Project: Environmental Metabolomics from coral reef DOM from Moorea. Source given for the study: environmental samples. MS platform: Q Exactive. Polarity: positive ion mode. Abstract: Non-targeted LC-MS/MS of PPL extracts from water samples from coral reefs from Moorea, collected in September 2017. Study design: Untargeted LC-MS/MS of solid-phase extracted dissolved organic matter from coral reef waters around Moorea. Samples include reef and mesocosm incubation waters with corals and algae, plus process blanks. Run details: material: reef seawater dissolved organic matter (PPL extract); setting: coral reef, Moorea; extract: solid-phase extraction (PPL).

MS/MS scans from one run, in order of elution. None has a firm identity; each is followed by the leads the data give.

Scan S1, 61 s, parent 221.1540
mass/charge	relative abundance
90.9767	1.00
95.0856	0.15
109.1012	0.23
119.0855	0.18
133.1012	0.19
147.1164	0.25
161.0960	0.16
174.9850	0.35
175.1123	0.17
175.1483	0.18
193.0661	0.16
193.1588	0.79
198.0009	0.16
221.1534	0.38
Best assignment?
Ion formula C14H21O2+; adduct and structure open.
Assigned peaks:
- 95.0856: C7H11+
- 109.1012: C8H13+
- 119.0855: C9H11+
- 133.1012: C10H13+
- 147.1164: C11H15+
- 161.0960: C11H13O+
- 175.1123: C12H15O+
- 175.1483: C13H19+
- 193.1588: C13H21O+
- 221.1534: C14H21O2+ (precursor)

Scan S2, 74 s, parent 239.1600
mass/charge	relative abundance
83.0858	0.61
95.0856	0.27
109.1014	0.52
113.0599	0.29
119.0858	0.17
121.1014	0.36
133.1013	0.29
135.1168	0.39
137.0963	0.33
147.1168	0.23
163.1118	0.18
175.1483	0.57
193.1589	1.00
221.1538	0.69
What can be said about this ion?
No formula scored well. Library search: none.

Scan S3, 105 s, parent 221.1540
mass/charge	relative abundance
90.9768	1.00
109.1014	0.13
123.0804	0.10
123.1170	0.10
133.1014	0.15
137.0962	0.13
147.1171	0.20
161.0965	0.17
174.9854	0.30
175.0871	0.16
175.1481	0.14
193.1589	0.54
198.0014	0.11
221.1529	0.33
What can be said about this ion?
Ion formula C14H21O2+; adduct and structure open.

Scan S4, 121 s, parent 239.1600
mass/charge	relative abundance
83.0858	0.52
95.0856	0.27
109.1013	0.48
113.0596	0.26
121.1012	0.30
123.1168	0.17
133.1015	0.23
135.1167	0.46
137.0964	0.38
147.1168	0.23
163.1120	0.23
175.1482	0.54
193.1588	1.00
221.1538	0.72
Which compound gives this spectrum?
No formula scored well. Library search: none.

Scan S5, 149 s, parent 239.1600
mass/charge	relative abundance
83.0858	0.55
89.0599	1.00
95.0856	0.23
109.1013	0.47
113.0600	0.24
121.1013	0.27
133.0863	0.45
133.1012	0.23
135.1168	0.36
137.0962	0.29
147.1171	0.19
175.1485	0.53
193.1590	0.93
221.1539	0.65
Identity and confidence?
Fragments with one fitting formula: 133.0863 C6H13O3+, 89.0599 C4H9O2+. No formula scored well. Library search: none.

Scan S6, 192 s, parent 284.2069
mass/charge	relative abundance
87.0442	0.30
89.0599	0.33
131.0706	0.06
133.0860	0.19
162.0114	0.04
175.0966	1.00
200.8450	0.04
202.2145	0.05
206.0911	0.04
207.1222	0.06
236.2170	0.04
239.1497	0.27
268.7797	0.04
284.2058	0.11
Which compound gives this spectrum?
Tentative composition C12H30NO6+. Another ion of the same compound would help confirm this.
Assigned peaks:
- 87.0442: C4H7O2+
- 89.0599: C4H9O2+
- 131.0706: C6H11O3+
- 133.0860: C6H13O3+
- 207.1222: C9H19O5+
- 239.1497: C10H23O6+
- 284.2058: C12H30NO6+ (precursor)

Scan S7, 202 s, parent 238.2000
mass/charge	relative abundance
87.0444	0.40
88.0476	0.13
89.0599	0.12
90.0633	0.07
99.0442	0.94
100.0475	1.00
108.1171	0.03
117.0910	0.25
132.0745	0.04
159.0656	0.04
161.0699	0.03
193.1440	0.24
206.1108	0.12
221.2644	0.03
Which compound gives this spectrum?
No formula scored well. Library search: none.

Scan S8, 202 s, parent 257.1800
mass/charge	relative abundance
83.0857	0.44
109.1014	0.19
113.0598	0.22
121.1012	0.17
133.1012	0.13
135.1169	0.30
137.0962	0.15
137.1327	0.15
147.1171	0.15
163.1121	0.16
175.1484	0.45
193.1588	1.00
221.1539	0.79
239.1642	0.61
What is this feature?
Fragments with one fitting formula: 137.1327 C10H17+, 109.1014 C8H13+, 83.0857 C6H11+. No formula scored well. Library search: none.

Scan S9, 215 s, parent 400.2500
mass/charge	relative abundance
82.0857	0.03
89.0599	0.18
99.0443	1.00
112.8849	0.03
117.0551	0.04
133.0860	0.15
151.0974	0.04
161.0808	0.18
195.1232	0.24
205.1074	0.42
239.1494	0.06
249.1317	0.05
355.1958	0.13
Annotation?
Fragments with one fitting formula: 133.0860 C6H13O3+, 99.0443 C5H7O2+, 89.0599 C4H9O2+. No formula scored well. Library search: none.

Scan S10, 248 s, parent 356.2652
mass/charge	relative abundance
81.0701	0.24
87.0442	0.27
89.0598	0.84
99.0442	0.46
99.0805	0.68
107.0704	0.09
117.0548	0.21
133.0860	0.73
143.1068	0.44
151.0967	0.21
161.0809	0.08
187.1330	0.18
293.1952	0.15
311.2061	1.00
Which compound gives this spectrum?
C16H38NO7+; most likely C16H34O7 as [M+NH4]+. No structure assigned. Class: Organooxygen compounds.
Assigned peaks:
- 81.0701: C6H9+
- 87.0442: C4H7O2+
- 89.0598: C4H9O2+
- 99.0442: C5H7O2+
- 99.0805: C6H11O+
- 107.0704: C4H11O3+
- 117.0548: C5H9O3+
- 133.0860: C6H13O3+
- 143.1068: C8H15O2+
- 151.0967: C6H15O4+
- 161.0809: C7H13O4+
- 187.1330: C10H19O3+
- 293.1952: C14H29O6+
- 311.2061: C14H31O7+

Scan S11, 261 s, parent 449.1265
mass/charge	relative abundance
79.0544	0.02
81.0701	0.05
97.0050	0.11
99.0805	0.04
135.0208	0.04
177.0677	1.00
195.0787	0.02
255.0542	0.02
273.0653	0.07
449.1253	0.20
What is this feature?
Tentatively CCC1(COP(C)(=O)OCC2(CC)COP(C)(=O)OC2)COP(C)(=O)OC1 (C15H31O9P3, [M+H]+).
Possible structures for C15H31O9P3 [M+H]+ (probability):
- CCC1(COP(C)(=O)OCC2(CC)COP(C)(=O)OC2)COP(C)(=O)OC1: 0.68
- something else: 0.32
Assigned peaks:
- 81.0701: C6H9+
- 97.0050: CH6O3P+
- 99.0805: C6H11O+
- 177.0677: C7H14O3P+
- 273.0653: C8H19O6P2+
- 449.1253: C15H32O9P3+ (precursor)

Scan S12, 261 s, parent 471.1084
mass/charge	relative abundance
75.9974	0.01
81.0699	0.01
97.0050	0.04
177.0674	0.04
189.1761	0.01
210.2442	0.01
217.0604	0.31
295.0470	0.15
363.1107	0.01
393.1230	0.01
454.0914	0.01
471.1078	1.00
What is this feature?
Tentatively CCC1(COP(C)(=O)OCC2(CC)COP(C)(=O)OC2)COP(C)(=O)OC1 (C15H31O9P3, [M+Na]+). Class: Organic phosphonic acids and derivatives. Another ion of the same compound would help confirm this.
Assigned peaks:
- 217.0604: C7H15NaO4P+
- 295.0470: C8H18NaO6P2+
- 471.1078: C15H31NaO9P3+ (precursor)

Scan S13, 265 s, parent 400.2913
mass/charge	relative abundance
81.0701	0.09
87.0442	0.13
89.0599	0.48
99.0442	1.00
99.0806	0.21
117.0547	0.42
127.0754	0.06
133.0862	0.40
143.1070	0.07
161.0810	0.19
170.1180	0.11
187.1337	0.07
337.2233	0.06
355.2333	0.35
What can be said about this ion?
C18H42NO8+; most likely C18H38O8 as [M+NH4]+. No structure assigned. Class: Organooxygen compounds.
Assigned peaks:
- 81.0701: C6H9+
- 87.0442: C4H7O2+
- 89.0599: C4H9O2+
- 99.0442: C5H7O2+
- 99.0806: C6H11O+
- 117.0547: C5H9O3+
- 127.0754: C7H11O2+
- 133.0862: C6H13O3+
- 143.1070: C8H15O2+
- 161.0810: C7H13O4+
- 170.1180: C9H16NO2+
- 187.1337: C10H19O3+
- 337.2233: C16H33O7+
- 355.2333: C16H35O8+

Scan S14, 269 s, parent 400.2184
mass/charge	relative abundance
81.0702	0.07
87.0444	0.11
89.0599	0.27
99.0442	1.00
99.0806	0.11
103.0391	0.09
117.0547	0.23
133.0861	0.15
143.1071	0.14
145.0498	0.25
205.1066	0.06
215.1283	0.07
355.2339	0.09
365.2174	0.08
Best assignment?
C16H34NO10+; most likely C16H30O10 as [M+NH4]+. No structure assigned.
Possible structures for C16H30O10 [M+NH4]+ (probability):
- O=C(O)CCOCCOCCOCCOCCOCCOCCC(=O)O: 0.14
- something else: 0.86
Assigned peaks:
- 81.0702: C6H9+
- 87.0444: C4H7O2+
- 89.0599: C4H9O2+
- 99.0442: C5H7O2+
- 99.0806: C6H11O+
- 103.0391: C4H7O3+
- 117.0547: C5H9O3+
- 133.0861: C6H13O3+
- 143.1071: C8H15O2+
- 145.0498: C6H9O4+
- 205.1066: C9H17O5+
- 215.1283: C11H19O4+

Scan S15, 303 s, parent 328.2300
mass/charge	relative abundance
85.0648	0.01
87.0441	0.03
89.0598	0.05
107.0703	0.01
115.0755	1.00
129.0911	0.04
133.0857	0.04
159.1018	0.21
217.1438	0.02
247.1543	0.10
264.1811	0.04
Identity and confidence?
Fragments with one fitting formula: 115.0755 C6H11O2+. No formula scored well. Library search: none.

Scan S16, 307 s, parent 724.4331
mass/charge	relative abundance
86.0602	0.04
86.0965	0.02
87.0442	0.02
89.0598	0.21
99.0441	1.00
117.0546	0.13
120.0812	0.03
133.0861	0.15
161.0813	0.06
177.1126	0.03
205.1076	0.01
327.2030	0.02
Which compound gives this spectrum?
C31H66NO17+; most likely C31H62O17 as [M+NH4]+. No structure assigned.
Possible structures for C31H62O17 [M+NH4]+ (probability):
- O=C(O)CCOCCOCCOCCOCCOCCOCCOCCOCCOCCOCCOCCOCCOCCOCCO: 0.12
- O=C(CCOCCOCCOCCOCCOCCOCCOCCO)OCCOCCOCCOCCOCCOCCOCCO (in silico): 0.03
- something else: 0.85
Assigned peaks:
- 89.0598: C4H9O2+
- 99.0441: C5H7O2+
- 117.0546: C5H9O3+
- 133.0861: C6H13O3+
- 161.0813: C7H13O4+

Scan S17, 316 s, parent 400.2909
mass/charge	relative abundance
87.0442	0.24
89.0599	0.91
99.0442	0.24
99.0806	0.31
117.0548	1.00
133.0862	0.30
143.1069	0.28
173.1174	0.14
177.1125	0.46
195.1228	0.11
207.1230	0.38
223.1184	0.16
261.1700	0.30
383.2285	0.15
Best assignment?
Tentative composition C18H42NO8+.
Assigned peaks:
- 87.0442: C4H7O2+
- 89.0599: C4H9O2+
- 99.0442: C5H7O2+
- 99.0806: C6H11O+
- 117.0548: C5H9O3+
- 133.0862: C6H13O3+
- 143.1069: C8H15O2+
- 173.1174: C9H17O3+
- 177.1125: C8H17O4+
- 195.1228: C8H19O5+
- 207.1230: C9H19O5+

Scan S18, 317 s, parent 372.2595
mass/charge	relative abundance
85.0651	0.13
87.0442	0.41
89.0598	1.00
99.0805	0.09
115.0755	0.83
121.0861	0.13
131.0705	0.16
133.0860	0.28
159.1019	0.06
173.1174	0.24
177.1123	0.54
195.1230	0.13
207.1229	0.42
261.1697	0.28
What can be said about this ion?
Tentative composition C16H38NO8+. Another ion of the same compound would help confirm this.
Assigned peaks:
- 85.0651: C5H9O+
- 87.0442: C4H7O2+
- 89.0598: C4H9O2+
- 99.0805: C6H11O+
- 115.0755: C6H11O2+
- 121.0861: C5H13O3+
- 131.0705: C6H11O3+
- 133.0860: C6H13O3+
- 159.1019: C8H15O3+
- 173.1174: C9H17O3+
- 177.1123: C8H17O4+
- 195.1230: C8H19O5+
- 261.1697: C13H25O5+

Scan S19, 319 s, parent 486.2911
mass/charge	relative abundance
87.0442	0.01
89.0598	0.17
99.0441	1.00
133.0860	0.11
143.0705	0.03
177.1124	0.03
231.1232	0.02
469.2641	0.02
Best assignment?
Tentatively C=CC(=O)OCCOCCOCCOCCOCCOCCOCCOCCOCCO (C21H40O11, [M+NH4]+). Class: Carboxylic acids and derivatives.
Possible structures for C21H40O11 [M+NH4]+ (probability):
- C=CC(=O)OCCOCCOCCOCCOCCOCCOCCOCCOCCO: 0.66
- COC=C(C)C(=O)OCCOCCOCCOCCOCCOCCOCCOCCO: 0.06
- something else: 0.28
Assigned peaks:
- 89.0598: C4H9O2+
- 99.0441: C5H7O2+
- 133.0860: C6H13O3+

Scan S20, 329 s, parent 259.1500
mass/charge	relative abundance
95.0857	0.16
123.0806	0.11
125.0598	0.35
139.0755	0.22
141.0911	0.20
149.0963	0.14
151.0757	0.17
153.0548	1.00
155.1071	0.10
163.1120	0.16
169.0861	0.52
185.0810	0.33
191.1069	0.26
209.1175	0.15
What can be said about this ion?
Fragments with one fitting formula: 95.0857 C7H11+. No formula scored well. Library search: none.

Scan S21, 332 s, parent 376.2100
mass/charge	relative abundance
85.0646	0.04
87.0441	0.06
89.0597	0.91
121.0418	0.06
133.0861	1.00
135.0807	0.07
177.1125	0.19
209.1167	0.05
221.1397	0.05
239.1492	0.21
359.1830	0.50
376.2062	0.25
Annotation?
Neutral losses: NH3 to 359.1830. Tentative formulas, best first: C19H31NNaO5+, score 0.58. Top candidate: [M+Na]+ of C19H31NO5. If C19H31NNaO5+: peaks explained: 359.1830 C19H28NaO5+, 209.1167 C12H17O3+, 135.0807 C9H11O+, 87.0441 C4H7O2+, 85.0646 C5H9O+. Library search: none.

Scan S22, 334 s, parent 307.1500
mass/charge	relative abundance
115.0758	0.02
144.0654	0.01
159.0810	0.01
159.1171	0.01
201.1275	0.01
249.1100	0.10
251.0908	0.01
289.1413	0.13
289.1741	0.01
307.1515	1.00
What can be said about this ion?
Fragments with one fitting formula: 144.0654 C6H10NO3+, 115.0758 C6H11O2+. No formula scored well. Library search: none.

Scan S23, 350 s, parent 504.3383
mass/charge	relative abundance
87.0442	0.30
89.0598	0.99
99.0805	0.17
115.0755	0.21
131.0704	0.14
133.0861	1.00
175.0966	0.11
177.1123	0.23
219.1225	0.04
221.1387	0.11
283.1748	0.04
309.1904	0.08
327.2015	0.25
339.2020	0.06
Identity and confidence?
Tentatively CCOCCOCCOCCOCCOCCOCCOCCOCCOCCOCCO (C22H46O11, [M+NH4]+). Class: Organooxygen compounds.
Possible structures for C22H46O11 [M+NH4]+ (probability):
- CCOCCOCCOCCOCCOCCOCCOCCOCCOCCOCCO: 0.61
- OCCOCCOCCOCCOCCCCOCCOCCOCCOCCOCCO: 0.03
- something else: 0.36
Assigned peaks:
- 87.0442: C4H7O2+
- 89.0598: C4H9O2+
- 99.0805: C6H11O+
- 115.0755: C6H11O2+
- 131.0704: C6H11O3+
- 133.0861: C6H13O3+
- 175.0966: C8H15O4+
- 177.1123: C8H17O4+
- 221.1387: C10H21O5+
- 327.2015: C14H31O8+

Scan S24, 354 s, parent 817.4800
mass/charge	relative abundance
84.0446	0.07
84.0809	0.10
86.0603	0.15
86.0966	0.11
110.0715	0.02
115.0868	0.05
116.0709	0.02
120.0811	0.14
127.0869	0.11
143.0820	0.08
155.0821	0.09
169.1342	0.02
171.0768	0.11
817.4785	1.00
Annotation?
Fragments with one fitting formula: 171.0768 C7H11N2O3+, 169.1342 C9H17N2O+, 155.0821 C7H11N2O2+, 143.0820 C6H11N2O2+, 127.0869 C6H11N2O+, 120.0811 C8H10N+, 116.0709 C5H10NO2+, 115.0868 C5H11N2O+, 110.0715 C5H8N3+, 86.0966 C5H12N+, 86.0603 C4H8NO+, 84.0809 C5H10N+, 84.0446 C4H6NO+. No formula scored well. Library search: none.

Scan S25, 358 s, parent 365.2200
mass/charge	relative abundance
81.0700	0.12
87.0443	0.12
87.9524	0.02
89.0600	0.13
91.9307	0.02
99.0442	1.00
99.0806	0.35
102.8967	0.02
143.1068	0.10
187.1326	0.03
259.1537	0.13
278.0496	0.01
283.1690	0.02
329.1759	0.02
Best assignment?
Fragments with one fitting formula: 143.1068 C8H15O2+, 99.0806 C6H11O+, 99.0442 C5H7O2+, 89.0600 C4H9O2+, 87.0443 C4H7O2+, 81.0700 C6H9+. No formula scored well. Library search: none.

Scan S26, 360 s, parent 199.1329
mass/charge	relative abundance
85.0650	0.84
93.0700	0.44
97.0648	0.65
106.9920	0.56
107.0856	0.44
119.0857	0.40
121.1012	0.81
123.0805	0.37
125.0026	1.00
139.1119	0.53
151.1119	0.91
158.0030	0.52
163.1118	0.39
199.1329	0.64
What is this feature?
C11H19O3+; most likely C11H18O3 as [M+H]+. No structure assigned.
Assigned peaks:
- 85.0650: C5H9O+
- 93.0700: C7H9+
- 97.0648: C6H9O+
- 107.0856: C8H11+
- 119.0857: C9H11+
- 121.1012: C9H13+
- 123.0805: C8H11O+
- 139.1119: C9H15O+
- 151.1119: C10H15O+
- 163.1118: C11H15O+
- 199.1329: C11H19O3+ (precursor)

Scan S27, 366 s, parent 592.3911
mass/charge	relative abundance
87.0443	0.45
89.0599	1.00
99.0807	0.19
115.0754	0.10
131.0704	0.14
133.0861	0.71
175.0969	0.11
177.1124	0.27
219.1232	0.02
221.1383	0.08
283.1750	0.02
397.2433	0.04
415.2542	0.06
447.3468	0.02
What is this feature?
C26H58NO13+; most likely C26H54O13 as [M+NH4]+. No structure assigned. Class: Organooxygen compounds.
Possible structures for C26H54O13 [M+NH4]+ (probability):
- CCOCCOCCOCCOCCOCCOCCOCCOCCOCCOCCOCCOCCO: 0.43
- OCCOCCOCCOCCOCCOCCCCOCCOCCOCCOCCOCCOCCO: 0.05
- something else: 0.52
Assigned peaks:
- 87.0443: C4H7O2+
- 89.0599: C4H9O2+
- 99.0807: C6H11O+
- 115.0754: C6H11O2+
- 131.0704: C6H11O3+
- 133.0861: C6H13O3+
- 175.0969: C8H15O4+
- 177.1124: C8H17O4+
- 221.1383: C10H21O5+
- 415.2542: C18H39O10+

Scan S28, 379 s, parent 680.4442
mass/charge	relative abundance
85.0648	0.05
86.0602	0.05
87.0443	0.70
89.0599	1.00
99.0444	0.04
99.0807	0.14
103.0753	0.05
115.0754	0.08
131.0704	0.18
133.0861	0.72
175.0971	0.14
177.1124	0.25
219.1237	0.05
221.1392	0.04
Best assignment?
[M+NH4]+ of C30H62O15; a weak lead is OCCOCCOCCOCCOCCOCCOCCCCOCCOCCOCCOCCOCCOCCOCCO or something close to it. Class: Organooxygen compounds.
Possible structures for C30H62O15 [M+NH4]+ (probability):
- CCOCCOCCOCCOCCOCCOCCOCCOCCOCCOCCOCCOCCOCCOCCO: 0.30
- OCCOCCOCCOCCOCCOCCOCCCCOCCOCCOCCOCCOCCOCCOCCO: 0.17
- something else: 0.53
Assigned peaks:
- 85.0648: C5H9O+
- 87.0443: C4H7O2+
- 89.0599: C4H9O2+
- 99.0444: C5H7O2+
- 99.0807: C6H11O+
- 103.0753: C5H11O2+
- 115.0754: C6H11O2+
- 131.0704: C6H11O3+
- 133.0861: C6H13O3+
- 175.0971: C8H15O4+
- 177.1124: C8H17O4+
- 219.1237: C10H19O5+
- 221.1392: C10H21O5+

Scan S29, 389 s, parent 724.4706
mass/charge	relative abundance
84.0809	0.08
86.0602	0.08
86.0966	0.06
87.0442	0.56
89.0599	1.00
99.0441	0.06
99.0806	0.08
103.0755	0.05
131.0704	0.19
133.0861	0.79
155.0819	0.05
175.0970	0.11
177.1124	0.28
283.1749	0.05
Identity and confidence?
Tentative composition C32H70NO16+.
Possible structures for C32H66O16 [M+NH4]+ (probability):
- OCCOCCOCCOCCOCCOCCOCCOCCCCOCCOCCOCCOCCOCCOCCOCCO (in silico): 0.11
- CCOCCOCCOCCOCCOCCOCCOCCOCCOCCOCCOCCOCCOCCOCCOCCO: 0.04
- something else: 0.85
Assigned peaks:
- 87.0442: C4H7O2+
- 89.0599: C4H9O2+
- 99.0441: C5H7O2+
- 99.0806: C6H11O+
- 103.0755: C5H11O2+
- 131.0704: C6H11O3+
- 133.0861: C6H13O3+
- 175.0970: C8H15O4+
- 177.1124: C8H17O4+
- 283.1749: C12H27O7+
